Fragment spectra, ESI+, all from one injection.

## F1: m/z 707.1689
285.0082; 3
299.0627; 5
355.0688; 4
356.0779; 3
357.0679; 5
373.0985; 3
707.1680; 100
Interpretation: Likely siloxane background ion. Confidence 0.95. Eluted at 599 s.

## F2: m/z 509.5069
225.2330; 4 <C14H29N2+>
226.2162; 19 <C14H28NO+>
253.2632; 15 <C16H33N2+>
254.2493; 92
255.2524; 21
271.2750; 19 <C16H35N2O+>
281.2991; 7
282.2799; 100 <C18H36NO+>
283.2833; 17
299.3041; 18 <C18H39N2O+>
310.3111; 10 <C20H40NO+>
311.3141; 4
327.3326; 5
Interpretation: Tentatively N-[2-(tetradecanoylamino)ethyl]hexadecanamide, CCCCCCCCCCCCCCCC(=O)NCCNC(=O)CCCCCCCCCCCCC or a related isomer (C32H64N2O2, [M+H]+). Class: Fatty Acyls. Confidence 0.50. Eluted at 667 s.
Candidates for C32H64N2O2 [M+H]+, with the chance of each: 0.50 N-[2-(tetradecanoylamino)ethyl]hexadecanamide, CCCCCCCCCCCCCCCC(=O)NCCNC(=O)CCCCCCCCCCCCC | 0.50 not listed

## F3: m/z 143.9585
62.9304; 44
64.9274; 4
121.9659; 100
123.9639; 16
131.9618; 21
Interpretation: Likely inorganic or metal-containing ion. Confidence 0.80. Eluted at 687 s.

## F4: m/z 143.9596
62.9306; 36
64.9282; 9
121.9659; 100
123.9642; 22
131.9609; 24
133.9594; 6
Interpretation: Likely inorganic or metal-containing ion. Confidence 0.80. Eluted at 691 s.

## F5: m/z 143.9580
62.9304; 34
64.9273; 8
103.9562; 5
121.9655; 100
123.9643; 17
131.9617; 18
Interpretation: Likely inorganic or metal-containing ion. Confidence 0.80. Eluted at 704 s.

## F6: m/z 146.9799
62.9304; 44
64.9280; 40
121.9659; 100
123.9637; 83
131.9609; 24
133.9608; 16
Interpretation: Likely inorganic or metal-containing ion. Confidence 0.80. Eluted at 711 s.

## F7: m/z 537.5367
281.2954; 15 <C18H37N2+>
282.2799; 100 <C18H36NO+>
283.2825; 21
299.3067; 21 <C18H39N2O+>
300.3108; 5
Interpretation: Tentatively N-[2-(hexadecanoylamino)ethyl]hexadecanamide, CCCCCCCCCCCCCCCC(=O)NCCNC(=O)CCCCCCCCCCCCCCC or a related isomer (C34H68N2O2, [M+H]+). Class: Fatty Acyls. Confidence 0.68. Eluted at 716 s.
Candidates for C34H68N2O2 [M+H]+, with the chance of each: 0.68 N-[2-(hexadecanoylamino)ethyl]hexadecanamide, CCCCCCCCCCCCCCCC(=O)NCCNC(=O)CCCCCCCCCCCCCCC | 0.32 not listed

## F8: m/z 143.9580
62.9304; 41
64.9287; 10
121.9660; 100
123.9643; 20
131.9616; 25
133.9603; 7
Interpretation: Likely inorganic or metal-containing ion. Confidence 0.80. Eluted at 725 s.

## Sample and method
Acquired on: maXis
This injection: run type: blank; method: C18 RP-UHPLC, maXis Impact HD, ESI positive
Title: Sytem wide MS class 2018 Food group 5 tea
Tags: tea, food, GFOP
